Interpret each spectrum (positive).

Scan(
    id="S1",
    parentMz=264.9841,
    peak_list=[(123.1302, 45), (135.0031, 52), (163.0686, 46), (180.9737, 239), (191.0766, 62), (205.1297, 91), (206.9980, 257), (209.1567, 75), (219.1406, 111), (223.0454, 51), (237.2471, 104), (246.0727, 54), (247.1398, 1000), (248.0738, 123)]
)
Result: Likely inorganic or metal-containing ion. A better scan would help confirm this. Elutes at 77.6 min.

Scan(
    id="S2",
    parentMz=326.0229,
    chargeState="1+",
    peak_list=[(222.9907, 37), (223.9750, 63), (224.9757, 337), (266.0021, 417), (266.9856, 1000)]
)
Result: Likely inorganic or metal-containing ion. Elutes at 78.3 min.

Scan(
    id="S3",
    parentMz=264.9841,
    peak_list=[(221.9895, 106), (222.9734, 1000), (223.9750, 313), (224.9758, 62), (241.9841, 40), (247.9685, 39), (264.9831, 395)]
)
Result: Likely inorganic or metal-containing ion. Elutes at 75.6 min.

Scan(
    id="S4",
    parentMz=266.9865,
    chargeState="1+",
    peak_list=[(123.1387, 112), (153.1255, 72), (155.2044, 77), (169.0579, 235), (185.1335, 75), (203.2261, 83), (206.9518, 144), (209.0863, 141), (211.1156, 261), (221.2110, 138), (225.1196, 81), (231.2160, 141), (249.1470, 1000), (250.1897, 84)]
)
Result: Likely inorganic or metal-containing ion. A better scan would help confirm this. Elutes at 76.3 min.

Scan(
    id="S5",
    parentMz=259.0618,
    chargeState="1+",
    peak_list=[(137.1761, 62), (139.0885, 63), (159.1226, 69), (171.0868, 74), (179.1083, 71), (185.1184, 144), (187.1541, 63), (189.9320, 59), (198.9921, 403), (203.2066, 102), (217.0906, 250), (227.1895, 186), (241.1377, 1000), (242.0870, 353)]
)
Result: By mass alone: 171.0868 C6H11N4O2+. Elutes at 78.6 min.

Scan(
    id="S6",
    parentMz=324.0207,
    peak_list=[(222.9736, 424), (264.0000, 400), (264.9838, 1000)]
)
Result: Likely inorganic or metal-containing ion. A better scan would help confirm this. Elutes at 77.9 min.

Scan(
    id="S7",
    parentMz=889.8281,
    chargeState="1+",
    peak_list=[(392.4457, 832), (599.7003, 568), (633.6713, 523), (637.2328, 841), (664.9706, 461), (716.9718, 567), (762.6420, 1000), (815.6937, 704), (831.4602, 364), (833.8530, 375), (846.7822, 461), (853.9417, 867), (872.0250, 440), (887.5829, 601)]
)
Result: Tentative composition C57H109O6+. A better scan would help confirm this. Elutes at 72.2 min.

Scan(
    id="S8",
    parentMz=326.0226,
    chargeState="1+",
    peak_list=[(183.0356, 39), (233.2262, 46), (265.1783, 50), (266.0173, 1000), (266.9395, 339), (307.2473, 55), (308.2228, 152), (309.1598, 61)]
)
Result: Likely inorganic or metal-containing ion. A better scan would help confirm this. Elutes at 75.2 min.

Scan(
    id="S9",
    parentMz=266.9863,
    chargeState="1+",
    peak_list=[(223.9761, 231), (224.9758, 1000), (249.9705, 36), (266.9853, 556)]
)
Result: Likely inorganic or metal-containing ion. Elutes at 78.4 min.

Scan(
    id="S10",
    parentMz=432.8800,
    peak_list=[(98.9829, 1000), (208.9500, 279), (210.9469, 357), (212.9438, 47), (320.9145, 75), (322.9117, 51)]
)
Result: Likely inorganic or metal-containing ion. Elutes at 75.7 min.

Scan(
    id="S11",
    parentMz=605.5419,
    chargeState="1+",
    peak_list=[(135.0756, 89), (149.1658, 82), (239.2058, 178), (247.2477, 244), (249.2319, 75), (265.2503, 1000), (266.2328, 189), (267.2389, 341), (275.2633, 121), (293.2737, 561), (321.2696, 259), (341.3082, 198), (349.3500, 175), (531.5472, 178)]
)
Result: Tentative composition C39H71O4+. What was isolated is the M+2 isotope of that ion. Elutes at 71.8 min.

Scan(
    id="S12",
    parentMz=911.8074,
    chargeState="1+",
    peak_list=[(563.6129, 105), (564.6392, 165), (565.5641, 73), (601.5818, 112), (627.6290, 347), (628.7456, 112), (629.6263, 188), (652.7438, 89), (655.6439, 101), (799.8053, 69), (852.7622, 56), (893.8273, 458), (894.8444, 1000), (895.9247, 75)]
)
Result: Tentative composition C59H107O6+. A better scan would help confirm this. Elutes at 71.4 min.

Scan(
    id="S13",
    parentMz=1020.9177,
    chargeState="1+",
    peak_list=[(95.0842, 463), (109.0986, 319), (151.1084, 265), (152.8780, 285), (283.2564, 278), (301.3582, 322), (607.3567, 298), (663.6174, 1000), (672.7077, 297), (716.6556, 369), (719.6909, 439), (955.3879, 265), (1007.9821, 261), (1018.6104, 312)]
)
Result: Tentative composition C63H122NO8+. Elutes at 73.6 min.

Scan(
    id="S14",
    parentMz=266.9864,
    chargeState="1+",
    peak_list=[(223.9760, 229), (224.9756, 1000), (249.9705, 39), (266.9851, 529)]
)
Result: Likely inorganic or metal-containing ion. Elutes at 77.4 min.

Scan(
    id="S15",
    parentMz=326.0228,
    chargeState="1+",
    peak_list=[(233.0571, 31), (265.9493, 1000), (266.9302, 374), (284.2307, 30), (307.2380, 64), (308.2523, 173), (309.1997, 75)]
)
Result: Likely inorganic or metal-containing ion. A better scan would help confirm this. Elutes at 74.2 min.

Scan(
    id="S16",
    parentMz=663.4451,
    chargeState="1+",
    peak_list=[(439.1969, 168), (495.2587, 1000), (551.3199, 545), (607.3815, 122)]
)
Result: Tentative formulas, best first: C38H63O9+ 0.24. Neutral losses: C4H8 to 607.3815. Elutes at 72.5 min.

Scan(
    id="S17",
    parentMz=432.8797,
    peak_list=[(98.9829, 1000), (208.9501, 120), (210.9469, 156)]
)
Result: Likely inorganic or metal-containing ion. Elutes at 77.8 min.

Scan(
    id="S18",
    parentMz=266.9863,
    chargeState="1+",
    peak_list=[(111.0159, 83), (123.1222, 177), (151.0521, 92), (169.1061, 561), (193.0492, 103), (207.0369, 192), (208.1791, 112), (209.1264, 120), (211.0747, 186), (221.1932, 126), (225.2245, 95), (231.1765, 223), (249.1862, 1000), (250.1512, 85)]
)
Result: Likely inorganic or metal-containing ion. A better scan would help confirm this. Elutes at 74.3 min.

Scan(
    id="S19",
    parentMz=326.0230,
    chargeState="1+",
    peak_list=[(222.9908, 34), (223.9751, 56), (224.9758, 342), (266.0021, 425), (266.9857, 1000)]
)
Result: Likely inorganic or metal-containing ion. Elutes at 76.2 min.

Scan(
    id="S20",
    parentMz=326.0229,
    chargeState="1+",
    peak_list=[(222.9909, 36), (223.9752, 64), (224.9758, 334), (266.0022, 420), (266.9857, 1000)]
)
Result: Likely inorganic or metal-containing ion. Elutes at 77.2 min.

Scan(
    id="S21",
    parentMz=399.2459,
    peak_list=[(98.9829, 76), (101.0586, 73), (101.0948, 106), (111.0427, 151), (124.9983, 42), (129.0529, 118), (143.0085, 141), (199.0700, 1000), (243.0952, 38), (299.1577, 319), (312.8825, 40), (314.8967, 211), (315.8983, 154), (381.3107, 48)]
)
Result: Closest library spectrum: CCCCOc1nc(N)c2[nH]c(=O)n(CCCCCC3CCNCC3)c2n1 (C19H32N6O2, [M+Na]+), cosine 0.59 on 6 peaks; too weak to name it. Elutes at 76.6 min.

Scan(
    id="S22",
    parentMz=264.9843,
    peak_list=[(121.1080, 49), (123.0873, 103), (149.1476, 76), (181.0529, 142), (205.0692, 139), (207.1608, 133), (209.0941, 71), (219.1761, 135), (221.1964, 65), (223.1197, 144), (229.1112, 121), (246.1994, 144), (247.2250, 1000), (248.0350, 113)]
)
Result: Likely inorganic or metal-containing ion. A better scan would help confirm this. Elutes at 76.6 min.

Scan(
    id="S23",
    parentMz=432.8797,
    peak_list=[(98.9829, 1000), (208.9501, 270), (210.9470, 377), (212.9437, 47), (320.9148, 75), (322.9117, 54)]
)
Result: Likely inorganic or metal-containing ion. Elutes at 76.7 min.

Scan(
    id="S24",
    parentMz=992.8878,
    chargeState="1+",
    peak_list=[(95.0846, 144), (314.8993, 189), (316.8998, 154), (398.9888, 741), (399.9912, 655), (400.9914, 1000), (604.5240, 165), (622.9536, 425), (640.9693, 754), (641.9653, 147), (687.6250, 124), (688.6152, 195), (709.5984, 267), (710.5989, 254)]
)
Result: By mass alone: 95.0846 C7H11+. Elutes at 73.1 min.

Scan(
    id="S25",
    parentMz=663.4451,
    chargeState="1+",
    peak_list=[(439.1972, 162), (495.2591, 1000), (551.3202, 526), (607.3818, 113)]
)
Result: Tentative formulas, best first: C38H63O9+ 0.31. Neutral losses: C4H8 to 607.3818. Elutes at 71.5 min.

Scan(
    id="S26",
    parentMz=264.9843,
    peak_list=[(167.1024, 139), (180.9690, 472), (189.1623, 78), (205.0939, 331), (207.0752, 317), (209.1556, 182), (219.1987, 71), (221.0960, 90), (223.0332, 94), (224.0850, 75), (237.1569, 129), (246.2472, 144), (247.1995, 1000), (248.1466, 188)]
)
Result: Likely inorganic or metal-containing ion. A better scan would help confirm this. Elutes at 78.7 min.

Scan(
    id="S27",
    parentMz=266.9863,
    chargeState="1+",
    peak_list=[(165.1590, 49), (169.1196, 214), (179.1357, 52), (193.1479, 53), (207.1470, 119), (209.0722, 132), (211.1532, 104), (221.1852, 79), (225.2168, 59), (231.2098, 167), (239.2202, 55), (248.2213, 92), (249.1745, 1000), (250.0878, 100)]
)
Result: Likely inorganic or metal-containing ion. A better scan would help confirm this. Elutes at 75.2 min.

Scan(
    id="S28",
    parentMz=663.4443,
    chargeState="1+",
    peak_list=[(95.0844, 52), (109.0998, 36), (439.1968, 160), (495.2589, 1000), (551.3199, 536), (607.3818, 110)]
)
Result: Tentative formulas, best first: C38H63O9+ 0.16. Neutral losses: C4H8 to 607.3818. Elutes at 73.6 min.

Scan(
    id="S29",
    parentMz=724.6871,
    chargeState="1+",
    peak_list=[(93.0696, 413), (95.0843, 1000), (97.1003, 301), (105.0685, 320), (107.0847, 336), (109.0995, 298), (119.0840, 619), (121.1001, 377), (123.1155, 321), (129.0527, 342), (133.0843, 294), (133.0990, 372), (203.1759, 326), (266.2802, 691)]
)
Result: By mass alone: 107.0847 C8H11+, 97.1003 C7H13+, 93.0696 C7H9+. Elutes at 74.8 min.

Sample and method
Organism or sample type: Homo sapiens
Mass spectrometer: LTQ Orbitrap Velos
Study design: Human Calu-3 lung cells were infected with pandemic H1N1 influenza virus (Cal04) or mock-infected, and lipids were profiled over a time course. Five biological replicates per condition and time point were collected.
Treatment: pandemic H1N1 influenza virus (Cal04)
Strain: Calu-3
Extract: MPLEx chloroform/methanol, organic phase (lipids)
Time: 0 h
Material: cultured lung cells, lipid extract
Method: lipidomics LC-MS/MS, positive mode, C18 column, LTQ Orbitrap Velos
Dataset: Human Calu-3 cell lipidome response to H1N1
